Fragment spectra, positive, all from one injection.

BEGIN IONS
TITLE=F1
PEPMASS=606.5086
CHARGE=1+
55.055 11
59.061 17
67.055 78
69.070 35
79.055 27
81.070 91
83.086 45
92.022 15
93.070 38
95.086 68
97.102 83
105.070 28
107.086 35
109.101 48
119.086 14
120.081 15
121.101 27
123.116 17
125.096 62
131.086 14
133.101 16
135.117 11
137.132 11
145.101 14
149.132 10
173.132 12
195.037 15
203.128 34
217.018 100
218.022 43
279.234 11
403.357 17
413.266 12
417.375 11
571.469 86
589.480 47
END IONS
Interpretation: Tentative composition C37H68NO5+. Confidence 0.68. Retention time: 10.1 min.
Peaks:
55.055 C4H7+
67.055 C5H7+
69.070 C5H9+
79.055 C6H7+
81.070 C6H9+
83.086 C6H11+
93.070 C7H9+
95.086 C7H11+
97.102 C7H13+
105.070 C8H9+
107.086 C8H11+
109.101 C8H13+
119.086 C9H11+
121.101 C9H13+
123.116 C9H15+
125.096 C8H13O+
131.086 C10H11+
133.101 C10H13+
135.117 C10H15+
137.132 C10H17+
145.101 C11H13+
149.132 C11H17+
203.128 C10H19O4+
403.357 C27H47O2+

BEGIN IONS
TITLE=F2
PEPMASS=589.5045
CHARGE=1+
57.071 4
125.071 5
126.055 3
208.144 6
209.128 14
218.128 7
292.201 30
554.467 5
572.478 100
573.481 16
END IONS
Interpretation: Likely formula C35H61N3O3 ([M+NH4]+, ion C35H65N4O3+). Retention time: 9.7 min.

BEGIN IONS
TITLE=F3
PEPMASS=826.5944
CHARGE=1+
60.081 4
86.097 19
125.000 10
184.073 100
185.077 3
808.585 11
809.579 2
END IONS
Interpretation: Likely formula C46H84NO9P ([M+H]+, ion C46H85NO9P+). Confidence 0.86. Retention time: 9.9 min.
Peaks:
60.081 C3H10N+
86.097 C5H12N+
125.000 C2H6O4P+
184.073 C5H15NO4P+
808.585 C46H83NO8P+ (loss of H2O)

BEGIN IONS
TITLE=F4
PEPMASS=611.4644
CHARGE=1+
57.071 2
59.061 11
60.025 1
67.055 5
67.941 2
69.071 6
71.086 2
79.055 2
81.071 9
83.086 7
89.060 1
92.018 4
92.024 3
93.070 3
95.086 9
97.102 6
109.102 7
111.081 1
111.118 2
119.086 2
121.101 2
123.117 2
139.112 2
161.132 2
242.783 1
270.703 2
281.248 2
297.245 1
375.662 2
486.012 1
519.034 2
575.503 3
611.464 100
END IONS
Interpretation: Tentative composition C37H64NaO5+. Another ion of the same compound would help confirm this. Confidence 0.65. Retention time: 10.1 min.
Peaks:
57.071 C4H9+
67.055 C5H7+
69.071 C5H9+
71.086 C5H11+
79.055 C6H7+
81.071 C6H9+
83.086 C6H11+
93.070 C7H9+
95.086 C7H11+
97.102 C7H13+
109.102 C8H13+
111.081 C7H11O+
111.118 C8H15+
119.086 C9H11+
121.101 C9H13+
123.117 C9H15+
139.112 C9H15O+
161.132 C12H17+
281.248 C18H33O2+
611.464 C37H64NaO5+ precursor

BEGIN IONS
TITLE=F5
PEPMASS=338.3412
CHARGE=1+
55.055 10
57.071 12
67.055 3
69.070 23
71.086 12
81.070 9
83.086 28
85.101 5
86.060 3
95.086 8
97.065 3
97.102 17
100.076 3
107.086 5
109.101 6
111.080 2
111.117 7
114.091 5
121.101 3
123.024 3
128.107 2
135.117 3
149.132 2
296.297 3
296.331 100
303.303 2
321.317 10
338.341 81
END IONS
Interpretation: The ion is C22H44NO+. Confidence 1.00. Retention time: 9.9 min.
Peaks:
55.055 C4H7+
57.071 C4H9+
69.070 C5H9+
71.086 C5H11+
81.070 C6H9+
83.086 C6H11+
85.101 C6H13+
95.086 C7H11+
97.102 C7H13+
107.086 C8H11+
109.101 C8H13+
111.117 C8H15+
114.091 C6H12NO+
321.317 C22H41O+ (loss of NH3)
338.341 C22H44NO+ precursor

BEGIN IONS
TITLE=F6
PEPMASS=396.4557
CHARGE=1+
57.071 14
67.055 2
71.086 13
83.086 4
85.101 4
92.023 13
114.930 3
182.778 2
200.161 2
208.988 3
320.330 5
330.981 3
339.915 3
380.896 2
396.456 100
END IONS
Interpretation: Tentative composition C27H58N+. Retention time: 9.9 min.

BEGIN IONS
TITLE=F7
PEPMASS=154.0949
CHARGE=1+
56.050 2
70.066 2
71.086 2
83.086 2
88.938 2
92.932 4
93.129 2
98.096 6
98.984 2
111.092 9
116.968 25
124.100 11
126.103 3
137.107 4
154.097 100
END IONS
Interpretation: By mass alone: 70.066 C4H8N+, 56.050 C3H6N+. Formula: undetermined. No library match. Retention time: 10.1 min.

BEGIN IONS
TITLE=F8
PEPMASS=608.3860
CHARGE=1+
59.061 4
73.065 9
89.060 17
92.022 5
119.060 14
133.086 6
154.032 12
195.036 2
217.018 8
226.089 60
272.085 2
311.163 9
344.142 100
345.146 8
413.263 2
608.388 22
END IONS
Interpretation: Tentative composition C26H58NO14+. This scan alone may not settle the call. Retention time: 9.6 min.

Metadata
Source: Homo sapiens
MS platform: Q-Exactive MS
Study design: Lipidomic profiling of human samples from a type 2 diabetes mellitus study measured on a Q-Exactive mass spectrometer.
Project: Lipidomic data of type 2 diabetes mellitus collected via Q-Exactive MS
Keywords: metabolomics
MassIVE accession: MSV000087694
